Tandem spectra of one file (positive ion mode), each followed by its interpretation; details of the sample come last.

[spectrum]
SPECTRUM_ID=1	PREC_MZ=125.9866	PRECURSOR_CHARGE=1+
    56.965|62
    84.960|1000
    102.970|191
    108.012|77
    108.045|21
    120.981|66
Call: Likely calcium adduct ion: CaC3H4NO2+.

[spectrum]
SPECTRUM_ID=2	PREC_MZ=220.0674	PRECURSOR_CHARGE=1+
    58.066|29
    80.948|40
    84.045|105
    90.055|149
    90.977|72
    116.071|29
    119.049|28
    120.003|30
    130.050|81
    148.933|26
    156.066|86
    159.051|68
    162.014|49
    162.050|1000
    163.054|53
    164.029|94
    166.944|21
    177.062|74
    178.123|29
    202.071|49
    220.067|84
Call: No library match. No formula scored well. Low-mass fragments fit 90.055 C3H8NO2+.

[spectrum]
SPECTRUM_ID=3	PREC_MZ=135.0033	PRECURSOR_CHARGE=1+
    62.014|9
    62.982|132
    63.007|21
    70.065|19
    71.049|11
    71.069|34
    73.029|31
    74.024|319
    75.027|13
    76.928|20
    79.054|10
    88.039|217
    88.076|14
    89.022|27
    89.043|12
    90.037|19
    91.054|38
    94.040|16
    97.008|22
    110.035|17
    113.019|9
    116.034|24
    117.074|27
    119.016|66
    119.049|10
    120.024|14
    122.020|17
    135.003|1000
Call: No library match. No formula scored well.

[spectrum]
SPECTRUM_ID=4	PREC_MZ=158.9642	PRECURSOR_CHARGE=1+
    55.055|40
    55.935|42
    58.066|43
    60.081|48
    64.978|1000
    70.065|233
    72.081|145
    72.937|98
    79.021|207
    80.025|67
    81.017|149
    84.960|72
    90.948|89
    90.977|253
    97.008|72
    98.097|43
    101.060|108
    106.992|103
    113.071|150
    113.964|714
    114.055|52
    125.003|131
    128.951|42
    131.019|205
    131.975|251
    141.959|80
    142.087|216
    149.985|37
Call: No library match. No formula scored well.

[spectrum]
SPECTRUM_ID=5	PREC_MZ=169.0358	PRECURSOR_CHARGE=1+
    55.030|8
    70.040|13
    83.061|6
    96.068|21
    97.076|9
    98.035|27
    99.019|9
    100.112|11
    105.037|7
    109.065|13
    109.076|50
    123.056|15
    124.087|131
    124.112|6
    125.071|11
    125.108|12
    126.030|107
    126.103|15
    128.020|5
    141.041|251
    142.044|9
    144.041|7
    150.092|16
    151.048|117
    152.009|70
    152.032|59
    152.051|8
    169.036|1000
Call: Likely Uric acid, O=c1[nH]c(=O)c2[nH]c(O)nc2[nH]1 (C5H4N4O3, [M+H]+).
Structure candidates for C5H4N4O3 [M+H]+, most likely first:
- Uric acid, O=c1[nH]c(=O)c2[nH]c(O)nc2[nH]1, p=0.78
- 2,4-dihydro-1H-pyrazolo[4,3-d]pyrimidine-3,5,7-trione, O=c1[nH]c(=O)c2[nH][nH]c(=O)c2[nH]1, p=0.05
- none of these, p=0.17
Assigned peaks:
- 169.036 precursor
- 141.041 C4H5N4O2+
- 126.030 C4H4N3O2+
- 98.035 C3H4N3O+

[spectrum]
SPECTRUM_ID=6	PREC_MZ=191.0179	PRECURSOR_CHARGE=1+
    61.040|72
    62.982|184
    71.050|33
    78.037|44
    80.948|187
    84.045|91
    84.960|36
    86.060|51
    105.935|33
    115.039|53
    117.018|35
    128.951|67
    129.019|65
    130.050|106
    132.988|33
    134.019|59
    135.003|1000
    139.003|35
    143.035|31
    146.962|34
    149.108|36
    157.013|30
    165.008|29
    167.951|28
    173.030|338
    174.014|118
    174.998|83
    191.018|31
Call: Likely Uric acid, O=c1[nH]c(=O)c2[nH]c(O)nc2[nH]1 (C5H4N4O3, [M+Na]+). This ion alone may not settle the call.
Assigned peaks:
- 191.018 precursor
- 135.003 C3H2N3NaO2+•

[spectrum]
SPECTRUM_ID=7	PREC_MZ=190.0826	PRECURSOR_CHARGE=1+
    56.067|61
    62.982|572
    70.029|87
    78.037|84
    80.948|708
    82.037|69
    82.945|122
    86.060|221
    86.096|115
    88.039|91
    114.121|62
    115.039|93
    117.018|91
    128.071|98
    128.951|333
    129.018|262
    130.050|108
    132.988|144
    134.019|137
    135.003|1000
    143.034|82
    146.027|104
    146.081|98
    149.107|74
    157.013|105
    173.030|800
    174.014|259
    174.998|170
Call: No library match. No formula scored well. Neutral losses: C4H8 to 134.019. Low-mass fragments fit 146.081 C6H12NO3+, 143.034 C6H7O4+, 130.050 C5H8NO3+, 129.018 C5H5O4+, 128.071 C6H10NO2+, 115.039 C5H7O3+, 88.039 C3H6NO2+, 86.096 C5H12N+, 86.060 C4H8NO+, 70.029 C3H4NO+.

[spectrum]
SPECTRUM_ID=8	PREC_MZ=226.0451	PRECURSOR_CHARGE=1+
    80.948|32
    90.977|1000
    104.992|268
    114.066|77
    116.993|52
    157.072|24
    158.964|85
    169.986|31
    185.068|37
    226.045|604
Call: Reads as inorganic or metal-containing ion.
